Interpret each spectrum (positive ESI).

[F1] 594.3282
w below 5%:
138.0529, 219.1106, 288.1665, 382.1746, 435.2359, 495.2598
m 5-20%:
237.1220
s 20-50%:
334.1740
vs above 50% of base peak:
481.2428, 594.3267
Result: Tentatively CC(C)CC(NC(=O)C(Cc1ccccc1)NC(=O)C1CCCN1C(=O)C1CCCN1C(=O)C(N)C(C)C)C(=O)O or a related isomer (C30H45N5O6, [M+Na]+). Class: Polypeptides. Confidence 0.52. RT 177 s.
Ranked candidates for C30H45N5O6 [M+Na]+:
  37% CC(C)CC(NC(=O)C(Cc1ccccc1)NC(=O)C1CCCN1C(=O)C1CCCN1C(=O)C(N)C(C)C)C(=O)O
  7% CCC(C)C(NC(=O)C(Cc1ccccc1)NC(=O)C1CCCN1C(=O)C1CCCN1C(=O)C(N)C(C)C)C(=O)O (in silico)
  56% something else
Peaks:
  594.3267: precursor
  481.2428: C24H34N4NaO5+
  435.2359: C23H32N4NaO3+
  382.1746: C19H25N3NaO4+
  334.1740: C15H25N3NaO4+
  138.0529: C5H9NNaO2+

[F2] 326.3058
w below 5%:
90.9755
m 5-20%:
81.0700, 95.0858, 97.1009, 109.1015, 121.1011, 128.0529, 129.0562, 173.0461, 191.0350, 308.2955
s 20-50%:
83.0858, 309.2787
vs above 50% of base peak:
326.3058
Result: Probably NAE 18:1, C20H39NO2, as [M+H]+. Confidence 0.78. RT 334 s.
Peaks:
  326.3058: precursor
  309.2787: C20H37O2+ (NH3 lost)
  308.2955: C20H38NO+ (H2O lost)
  121.1011: C9H13+
  109.1015: C8H13+
  97.1009: C7H13+
  95.0858: C7H11+
  83.0858: C6H11+
  81.0700: C6H9+

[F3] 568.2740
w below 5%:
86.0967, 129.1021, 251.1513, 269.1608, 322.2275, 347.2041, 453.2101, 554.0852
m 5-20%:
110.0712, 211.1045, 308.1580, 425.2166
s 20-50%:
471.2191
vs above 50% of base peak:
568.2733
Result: C27H39N5NaO7+; most likely C27H39N5O7 as [M+Na]+. No structure assigned. Confidence 0.95. RT 130 s.
Ranked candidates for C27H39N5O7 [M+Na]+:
  8% CC(N)C(=O)NC(C(=O)N1CCCC1C(=O)NC(Cc1ccc(O)cc1)C(=O)N1CCCC1C(=O)O)C(C)C
  5% CC(C)CC(N)C(=O)NCC(=O)N1CCCC1C(=O)NC(Cc1ccc(O)cc1)C(=O)N1CCCC1C(=O)O (in silico)
  87% something else
Peaks:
  568.2733: precursor
  453.2101: C22H30N4NaO5+
  425.2166: C21H30N4NaO4+
  347.2041: C15H32NaO7+
  322.2275: C21H28N3+
  211.1045: C5H15N4O5+
  129.1021: C6H13N2O+
  110.0712: C5H8N3+
  86.0967: C5H12N+

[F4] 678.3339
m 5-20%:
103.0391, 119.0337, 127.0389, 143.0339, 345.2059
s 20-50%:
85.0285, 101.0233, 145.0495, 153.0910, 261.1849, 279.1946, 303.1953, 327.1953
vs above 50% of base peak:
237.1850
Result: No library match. Tentative formulas, best first: C31H52NO15+ 0.74. The first would be C31H48O15 as [M+NH4]+. Under C31H52NO15+: peaks explained: 345.2059 C21H29O4+, 327.1953 C21H27O3+, 303.1953 C19H27O3+, 279.1946 C17H27O3+, 261.1849 C17H25O2+, 237.1850 C15H25O2+, 153.0910 C9H13O2+, 145.0495 C6H9O4+, 143.0339 C6H7O4+, 127.0389 C6H7O3+, 119.0337 C4H7O4+, 103.0391 C4H7O3+, 101.0233 C4H5O3+, 85.0285 C4H5O2+. RT 178 s.

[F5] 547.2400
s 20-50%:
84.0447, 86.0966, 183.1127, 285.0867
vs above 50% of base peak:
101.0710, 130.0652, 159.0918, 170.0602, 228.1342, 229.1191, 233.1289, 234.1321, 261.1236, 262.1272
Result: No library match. No formula scored well. Fragments with one fitting formula: 159.0918 C10H11N2+, 130.0652 C9H8N+, 101.0710 C4H9N2O+, 86.0966 C5H12N+, 84.0447 C4H6NO+. Commonly read as 159.0918 (tryptophan immonium), 130.0652 (indole methylene), 86.0966 (leucine or isoleucine immonium), though other structures fit. RT 126 s.

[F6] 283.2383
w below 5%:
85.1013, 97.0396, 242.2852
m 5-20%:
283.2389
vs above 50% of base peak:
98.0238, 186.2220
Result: C16H31N2O2+; most likely C16H30N2O2 as [M+H]+. No structure assigned. Confidence 0.79. RT 320 s.
Peaks:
  283.2389: precursor
  186.2220: C12H28N+ (C4H3NO2 lost)
  98.0238: C4H4NO2+
  85.1013: C6H13+

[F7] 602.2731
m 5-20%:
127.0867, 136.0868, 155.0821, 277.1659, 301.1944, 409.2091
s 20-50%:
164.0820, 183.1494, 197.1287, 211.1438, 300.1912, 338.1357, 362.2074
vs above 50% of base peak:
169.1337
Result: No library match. No formula scored well. Fragments with one fitting formula: 169.1337 C9H17N2O+, 155.0821 C7H11N2O2+, 136.0868 C7H10N3+, 127.0867 C6H11N2O+. RT 161 s.

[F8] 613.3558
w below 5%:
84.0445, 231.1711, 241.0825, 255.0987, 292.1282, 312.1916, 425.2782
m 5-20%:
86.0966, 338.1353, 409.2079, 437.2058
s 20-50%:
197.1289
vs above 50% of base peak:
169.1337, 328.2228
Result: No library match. Tentative formulas, best first: C28H49N6O9+ 0.33. Fragments with one fitting formula: 169.1337 C9H17N2O+, 86.0966 C5H12N+. RT 152 s.

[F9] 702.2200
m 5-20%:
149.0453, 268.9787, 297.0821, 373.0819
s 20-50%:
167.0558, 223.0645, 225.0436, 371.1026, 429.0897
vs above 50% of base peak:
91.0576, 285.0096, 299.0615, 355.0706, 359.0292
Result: Likely siloxane background ion. Confidence 0.95. RT 360 s.

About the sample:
The study covers: Pseudomonas, Bacillus
Acquired on: Q Exactive
Run details: time: 48 hours
Data set: Pseud Bac timecourse
